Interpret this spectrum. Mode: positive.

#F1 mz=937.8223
- mz=599.5703, i=24
- mz=605.6489, i=8
- mz=625.6180, i=32, label=C40H81O4+
- mz=627.6465, i=60
- mz=631.6710, i=7
- mz=633.6920, i=11, label=C44H89O+
- mz=653.6646, i=66, label=C46H85O+
- mz=655.6729, i=100
- mz=681.6716, i=36
- mz=683.6716, i=7
Annotation?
Composition C59H110NaO6+; not identified further. Class: Glycerolipids. A better scan would help confirm this. Eluted at 1749 s.

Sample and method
Organism: Homo sapiens
Mass spectrometer: LTQ Orbitrap Velos
Strain: HEK293T
Time: 48 h
Material: cells
Title: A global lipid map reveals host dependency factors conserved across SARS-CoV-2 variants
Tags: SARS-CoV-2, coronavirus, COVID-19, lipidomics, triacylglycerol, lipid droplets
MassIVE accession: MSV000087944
